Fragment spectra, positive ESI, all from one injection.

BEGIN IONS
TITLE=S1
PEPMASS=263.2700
104.9925 58
132.1387 999 C7H18NO+
END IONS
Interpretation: Best ion formula, uncertain: C14H35N2O2+. RT 29.6 min.

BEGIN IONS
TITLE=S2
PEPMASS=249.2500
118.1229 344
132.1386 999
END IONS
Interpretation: Not annotated. RT 29.7 min.

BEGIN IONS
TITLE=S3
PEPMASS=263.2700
104.9925 74
132.1387 999 C7H18NO+
END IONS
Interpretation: Best ion formula, uncertain: C14H35N2O2+. RT 29.9 min.

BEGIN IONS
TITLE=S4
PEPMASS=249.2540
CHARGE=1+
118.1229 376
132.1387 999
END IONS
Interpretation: Small ions: 132.1387 C7H18NO+, 118.1229 C6H16NO+. RT 30.0 min.

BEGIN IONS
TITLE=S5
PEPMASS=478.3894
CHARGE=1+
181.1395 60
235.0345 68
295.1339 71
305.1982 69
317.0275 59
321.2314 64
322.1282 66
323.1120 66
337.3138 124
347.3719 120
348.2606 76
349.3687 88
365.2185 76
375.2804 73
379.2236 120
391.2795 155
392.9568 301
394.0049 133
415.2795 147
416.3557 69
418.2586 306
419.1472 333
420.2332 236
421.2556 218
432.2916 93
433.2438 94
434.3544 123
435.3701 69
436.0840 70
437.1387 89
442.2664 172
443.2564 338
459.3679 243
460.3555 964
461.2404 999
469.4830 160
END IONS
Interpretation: Best ion formula, uncertain: C29H52NO4+. A better scan would help confirm this. RT 30.0 min.

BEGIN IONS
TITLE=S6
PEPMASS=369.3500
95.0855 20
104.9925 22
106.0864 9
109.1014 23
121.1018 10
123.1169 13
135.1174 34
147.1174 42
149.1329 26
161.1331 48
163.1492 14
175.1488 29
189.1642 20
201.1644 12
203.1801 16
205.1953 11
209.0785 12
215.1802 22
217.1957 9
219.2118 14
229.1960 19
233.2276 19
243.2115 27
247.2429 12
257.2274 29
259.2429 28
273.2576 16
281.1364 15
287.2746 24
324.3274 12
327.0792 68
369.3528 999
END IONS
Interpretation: Small ions: 163.1492 C12H19+, 161.1331 C12H17+, 149.1329 C11H17+, 147.1174 C11H15+, 135.1174 C10H15+, 123.1169 C9H15+, 121.1018 C9H13+, 109.1014 C8H13+, 106.0864 C4H12NO2+, 95.0855 C7H11+. RT 30.1 min.

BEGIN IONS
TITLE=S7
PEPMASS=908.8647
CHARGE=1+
551.6145 61 C38H79O+
579.6486 134
607.6768 999 C42H87O+
635.7084 199 C44H91O+
END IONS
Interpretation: Best ion formula, uncertain: C57H114NO6+. RT 30.3 min.

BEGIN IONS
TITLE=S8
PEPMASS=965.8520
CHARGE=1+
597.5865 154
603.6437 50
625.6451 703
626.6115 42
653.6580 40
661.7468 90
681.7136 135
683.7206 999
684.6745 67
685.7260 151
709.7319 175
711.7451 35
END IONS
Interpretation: Composition C61H114NaO6+; not identified further. A better scan would help confirm this. RT 30.3 min.

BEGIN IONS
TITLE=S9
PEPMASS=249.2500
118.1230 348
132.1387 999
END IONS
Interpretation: No annotation. RT 30.4 min.

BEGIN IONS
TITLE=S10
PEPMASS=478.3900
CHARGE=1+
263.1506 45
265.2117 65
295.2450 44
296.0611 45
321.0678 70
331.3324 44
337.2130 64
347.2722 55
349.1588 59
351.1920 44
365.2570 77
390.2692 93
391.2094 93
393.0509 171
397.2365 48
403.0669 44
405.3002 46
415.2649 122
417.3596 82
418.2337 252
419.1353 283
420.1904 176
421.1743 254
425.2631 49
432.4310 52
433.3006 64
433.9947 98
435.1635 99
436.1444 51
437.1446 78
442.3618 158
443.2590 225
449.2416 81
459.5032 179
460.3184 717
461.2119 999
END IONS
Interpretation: Best ion formula, uncertain: C29H52NO4+. A better scan would help confirm this. RT 30.5 min.

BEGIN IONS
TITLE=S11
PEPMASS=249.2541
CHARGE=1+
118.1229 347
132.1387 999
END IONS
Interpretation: Small ions: 132.1387 C7H18NO+, 118.1229 C6H16NO+. RT 30.6 min.

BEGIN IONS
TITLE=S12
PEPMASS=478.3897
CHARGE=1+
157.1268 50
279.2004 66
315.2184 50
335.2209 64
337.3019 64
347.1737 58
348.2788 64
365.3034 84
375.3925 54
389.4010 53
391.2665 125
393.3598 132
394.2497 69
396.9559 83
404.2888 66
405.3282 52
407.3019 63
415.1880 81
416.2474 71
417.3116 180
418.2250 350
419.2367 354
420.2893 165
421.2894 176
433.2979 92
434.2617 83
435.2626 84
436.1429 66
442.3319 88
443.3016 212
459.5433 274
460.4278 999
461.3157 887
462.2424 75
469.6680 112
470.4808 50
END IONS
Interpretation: Best ion formula, uncertain: C29H52NO4+. A better scan would help confirm this. RT 30.9 min.

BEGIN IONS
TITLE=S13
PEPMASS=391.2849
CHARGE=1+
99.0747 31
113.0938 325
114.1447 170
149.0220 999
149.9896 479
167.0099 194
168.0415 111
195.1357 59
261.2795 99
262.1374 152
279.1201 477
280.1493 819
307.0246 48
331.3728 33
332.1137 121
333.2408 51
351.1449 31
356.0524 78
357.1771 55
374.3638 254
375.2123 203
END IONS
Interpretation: Best ion formula, uncertain: C24H39O4+. Much of the strong signal is not assigned to this ion. RT 31.0 min.

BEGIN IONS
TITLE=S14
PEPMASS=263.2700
104.9925 89
132.1387 999 C7H18NO+
END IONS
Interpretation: Best ion formula, uncertain: C14H35N2O2+. RT 31.3 min.

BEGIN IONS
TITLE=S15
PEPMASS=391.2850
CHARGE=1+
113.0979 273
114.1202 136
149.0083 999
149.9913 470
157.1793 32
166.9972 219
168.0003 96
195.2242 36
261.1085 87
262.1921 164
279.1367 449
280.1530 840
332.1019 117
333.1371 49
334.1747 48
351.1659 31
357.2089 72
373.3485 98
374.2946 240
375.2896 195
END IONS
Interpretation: Best ion formula, uncertain: C24H39O4+. Much of the strong signal is not assigned to this ion. RT 31.9 min.

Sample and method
Organism: Homo sapiens
Acquired on: LTQ Velos ETD
Sample: method: LC-MS/MS lipidomics positive mode; clinical group: reference population, no known metabolic disease; material: blood plasma
Title: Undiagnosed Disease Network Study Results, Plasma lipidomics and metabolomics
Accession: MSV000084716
